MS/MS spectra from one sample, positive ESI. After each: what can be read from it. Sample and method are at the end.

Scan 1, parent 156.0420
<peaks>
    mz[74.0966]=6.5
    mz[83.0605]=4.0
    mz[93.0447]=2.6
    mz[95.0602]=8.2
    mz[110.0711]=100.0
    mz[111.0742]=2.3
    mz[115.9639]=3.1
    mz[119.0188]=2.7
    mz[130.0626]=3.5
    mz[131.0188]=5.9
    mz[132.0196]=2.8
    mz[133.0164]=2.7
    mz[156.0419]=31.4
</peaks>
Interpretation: Reads as inorganic or metal-containing ion. A better scan would help confirm this. Confidence 0.78. RT = 14 s

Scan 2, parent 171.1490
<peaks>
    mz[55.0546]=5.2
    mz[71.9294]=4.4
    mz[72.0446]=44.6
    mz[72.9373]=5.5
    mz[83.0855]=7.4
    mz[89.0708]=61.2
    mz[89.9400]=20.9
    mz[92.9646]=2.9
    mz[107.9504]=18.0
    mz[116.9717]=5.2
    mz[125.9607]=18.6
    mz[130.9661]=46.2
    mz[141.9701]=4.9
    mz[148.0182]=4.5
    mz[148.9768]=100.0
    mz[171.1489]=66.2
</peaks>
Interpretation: Ion formula probably C9H19N2O+. Much of the strong signal is not assigned to this ion. RT = 4 s

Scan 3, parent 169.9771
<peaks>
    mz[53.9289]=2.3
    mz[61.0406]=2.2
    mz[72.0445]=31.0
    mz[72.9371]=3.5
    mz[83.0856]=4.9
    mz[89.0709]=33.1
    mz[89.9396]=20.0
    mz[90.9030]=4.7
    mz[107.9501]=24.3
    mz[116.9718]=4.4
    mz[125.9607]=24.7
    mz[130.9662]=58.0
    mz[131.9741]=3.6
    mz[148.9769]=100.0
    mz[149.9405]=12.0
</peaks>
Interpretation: Reads as inorganic or metal-containing ion. Confidence 0.80. RT = 4 s

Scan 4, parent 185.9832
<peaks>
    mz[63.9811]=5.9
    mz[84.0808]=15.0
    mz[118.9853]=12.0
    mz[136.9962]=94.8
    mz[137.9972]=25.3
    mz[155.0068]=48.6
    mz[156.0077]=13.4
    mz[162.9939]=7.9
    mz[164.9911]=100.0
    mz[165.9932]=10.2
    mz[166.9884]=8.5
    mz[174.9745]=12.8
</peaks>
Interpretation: Reads as inorganic or metal-containing ion. A better scan would help confirm this. Confidence 0.78. RT = 13 s

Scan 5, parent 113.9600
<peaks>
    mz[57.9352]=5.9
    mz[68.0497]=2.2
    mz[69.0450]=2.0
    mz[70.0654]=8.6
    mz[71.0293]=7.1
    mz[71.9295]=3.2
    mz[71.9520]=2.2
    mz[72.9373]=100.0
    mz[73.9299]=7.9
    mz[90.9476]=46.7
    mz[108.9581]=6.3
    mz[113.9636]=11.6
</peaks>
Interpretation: Reads as inorganic or metal-containing ion. Confidence 0.80. RT = 14 s

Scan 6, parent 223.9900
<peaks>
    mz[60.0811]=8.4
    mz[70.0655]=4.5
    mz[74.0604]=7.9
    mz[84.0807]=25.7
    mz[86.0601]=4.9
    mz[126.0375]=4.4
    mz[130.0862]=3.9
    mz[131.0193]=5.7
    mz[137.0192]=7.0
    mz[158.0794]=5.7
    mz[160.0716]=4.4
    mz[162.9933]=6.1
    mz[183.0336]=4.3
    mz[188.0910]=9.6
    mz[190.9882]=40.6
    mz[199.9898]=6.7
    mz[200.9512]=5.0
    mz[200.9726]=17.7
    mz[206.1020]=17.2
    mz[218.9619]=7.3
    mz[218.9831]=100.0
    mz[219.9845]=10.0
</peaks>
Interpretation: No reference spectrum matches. Formula: undetermined. RT = 14 s

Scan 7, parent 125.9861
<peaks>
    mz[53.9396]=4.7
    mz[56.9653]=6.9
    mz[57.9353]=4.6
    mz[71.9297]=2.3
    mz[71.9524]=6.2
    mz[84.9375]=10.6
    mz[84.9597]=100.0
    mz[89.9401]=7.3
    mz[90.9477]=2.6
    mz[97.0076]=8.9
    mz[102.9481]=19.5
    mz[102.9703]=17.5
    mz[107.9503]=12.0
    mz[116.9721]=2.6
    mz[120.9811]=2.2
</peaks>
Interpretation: Reads as inorganic or metal-containing ion. Confidence 0.80. RT = 4 s

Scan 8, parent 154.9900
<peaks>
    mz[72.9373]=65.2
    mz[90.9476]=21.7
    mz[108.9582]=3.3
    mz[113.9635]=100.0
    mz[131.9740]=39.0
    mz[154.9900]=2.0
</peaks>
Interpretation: Reads as inorganic or metal-containing ion. Confidence 0.80. RT = 3 s

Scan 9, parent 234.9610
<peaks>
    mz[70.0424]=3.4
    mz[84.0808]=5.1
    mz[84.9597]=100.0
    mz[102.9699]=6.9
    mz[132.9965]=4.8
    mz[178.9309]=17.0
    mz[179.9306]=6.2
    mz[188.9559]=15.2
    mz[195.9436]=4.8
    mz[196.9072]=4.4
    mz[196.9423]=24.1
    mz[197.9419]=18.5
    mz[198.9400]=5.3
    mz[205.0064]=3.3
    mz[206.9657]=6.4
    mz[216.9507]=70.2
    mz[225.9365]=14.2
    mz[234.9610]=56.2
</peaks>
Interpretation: Reads as inorganic or metal-containing ion. Confidence 0.80. RT = 13 s

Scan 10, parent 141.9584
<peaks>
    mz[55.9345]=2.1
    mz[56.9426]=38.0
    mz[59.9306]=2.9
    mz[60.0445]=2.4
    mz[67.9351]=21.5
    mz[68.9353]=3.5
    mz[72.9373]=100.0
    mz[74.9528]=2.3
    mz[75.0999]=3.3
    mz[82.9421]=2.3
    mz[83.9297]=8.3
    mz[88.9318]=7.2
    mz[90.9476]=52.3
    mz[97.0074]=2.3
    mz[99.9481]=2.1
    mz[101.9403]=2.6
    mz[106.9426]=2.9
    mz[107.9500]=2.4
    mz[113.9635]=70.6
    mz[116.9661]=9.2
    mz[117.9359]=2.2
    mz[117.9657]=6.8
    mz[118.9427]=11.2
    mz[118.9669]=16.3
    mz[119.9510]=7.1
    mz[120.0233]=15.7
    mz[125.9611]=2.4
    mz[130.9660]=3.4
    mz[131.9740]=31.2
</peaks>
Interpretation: Reads as inorganic or metal-containing ion. Confidence 0.80. RT = 2 s

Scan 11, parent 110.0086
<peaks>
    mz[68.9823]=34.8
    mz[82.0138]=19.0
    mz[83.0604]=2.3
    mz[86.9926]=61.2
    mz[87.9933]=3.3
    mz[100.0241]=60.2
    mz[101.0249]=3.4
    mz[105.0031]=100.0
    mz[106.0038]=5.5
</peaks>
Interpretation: Reads as magnesium adduct ion (MgC3H4NO2+). Confidence 0.96. RT = 14 s

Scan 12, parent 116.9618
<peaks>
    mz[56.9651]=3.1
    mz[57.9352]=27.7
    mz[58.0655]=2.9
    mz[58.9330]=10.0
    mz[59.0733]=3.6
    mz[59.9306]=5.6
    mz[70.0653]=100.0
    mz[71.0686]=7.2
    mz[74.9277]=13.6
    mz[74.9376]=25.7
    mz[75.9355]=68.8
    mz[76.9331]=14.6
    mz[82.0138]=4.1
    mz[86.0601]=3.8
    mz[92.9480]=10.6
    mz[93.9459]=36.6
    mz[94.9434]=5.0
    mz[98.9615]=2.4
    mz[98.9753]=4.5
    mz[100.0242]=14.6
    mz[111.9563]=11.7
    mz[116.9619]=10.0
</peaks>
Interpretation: Reads as inorganic or metal-containing ion. A better scan would help confirm this. Confidence 0.78. RT = 14 s

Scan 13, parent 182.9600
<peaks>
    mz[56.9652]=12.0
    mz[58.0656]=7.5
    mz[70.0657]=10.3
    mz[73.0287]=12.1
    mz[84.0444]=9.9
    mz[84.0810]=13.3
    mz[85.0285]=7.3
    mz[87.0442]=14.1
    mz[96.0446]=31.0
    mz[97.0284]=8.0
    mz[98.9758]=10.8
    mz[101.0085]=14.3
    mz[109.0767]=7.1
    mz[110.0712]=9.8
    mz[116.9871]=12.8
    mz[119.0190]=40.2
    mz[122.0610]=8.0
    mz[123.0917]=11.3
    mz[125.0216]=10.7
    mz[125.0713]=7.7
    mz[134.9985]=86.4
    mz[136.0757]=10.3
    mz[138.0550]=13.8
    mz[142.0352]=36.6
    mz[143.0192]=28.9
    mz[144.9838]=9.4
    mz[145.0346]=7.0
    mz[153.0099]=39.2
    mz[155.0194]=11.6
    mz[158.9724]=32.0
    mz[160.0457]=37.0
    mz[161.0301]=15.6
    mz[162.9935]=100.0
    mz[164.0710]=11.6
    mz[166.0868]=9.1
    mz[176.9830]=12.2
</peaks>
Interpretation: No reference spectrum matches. Formula: undetermined. RT = 15 s

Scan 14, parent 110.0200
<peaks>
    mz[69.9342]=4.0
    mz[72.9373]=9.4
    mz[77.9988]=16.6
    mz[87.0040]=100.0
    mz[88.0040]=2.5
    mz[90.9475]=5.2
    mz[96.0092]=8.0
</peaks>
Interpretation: Reads as magnesium adduct ion (MgC2H4N3O+). A better scan would help confirm this. Confidence 0.90. RT = 9 s

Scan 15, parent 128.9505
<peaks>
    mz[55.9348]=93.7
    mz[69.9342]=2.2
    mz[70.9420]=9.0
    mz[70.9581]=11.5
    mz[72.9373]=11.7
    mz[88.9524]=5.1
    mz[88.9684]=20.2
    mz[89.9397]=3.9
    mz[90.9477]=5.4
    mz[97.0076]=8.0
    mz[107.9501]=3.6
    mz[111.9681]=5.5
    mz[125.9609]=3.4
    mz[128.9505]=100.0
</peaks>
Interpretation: Reads as inorganic or metal-containing ion. Confidence 0.80. RT = 3 s

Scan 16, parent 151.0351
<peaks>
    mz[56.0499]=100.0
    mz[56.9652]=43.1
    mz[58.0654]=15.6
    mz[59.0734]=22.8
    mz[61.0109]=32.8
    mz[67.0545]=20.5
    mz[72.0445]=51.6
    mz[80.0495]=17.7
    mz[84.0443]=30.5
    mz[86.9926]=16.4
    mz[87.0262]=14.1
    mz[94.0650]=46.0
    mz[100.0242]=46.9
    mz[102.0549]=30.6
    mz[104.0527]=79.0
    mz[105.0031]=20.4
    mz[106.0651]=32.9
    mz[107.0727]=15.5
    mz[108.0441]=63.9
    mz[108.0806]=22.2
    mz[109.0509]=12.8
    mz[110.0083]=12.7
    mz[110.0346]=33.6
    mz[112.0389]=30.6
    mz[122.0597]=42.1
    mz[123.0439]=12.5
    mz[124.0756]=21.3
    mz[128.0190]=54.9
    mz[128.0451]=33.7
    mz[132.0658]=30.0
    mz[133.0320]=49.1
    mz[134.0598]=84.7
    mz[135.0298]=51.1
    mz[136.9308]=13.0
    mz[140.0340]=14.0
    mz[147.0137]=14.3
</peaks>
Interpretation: Reads as magnesium adduct ion (MgC5H7N2O2+). A better scan would help confirm this. Confidence 0.77. RT = 15 s

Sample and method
Source: Mus musculus
Instrument: Q Exactive
Method: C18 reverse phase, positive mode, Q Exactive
Strain: C57BL/6N
Material: stool
Latitude and longitude as deposited: 42.06 N, 87.67 W
Time: necropsy
Treatment: MV
Extract: methanol-water (1:1)
Sleep: sleep deprivation
Project: ONR Primary - Stool
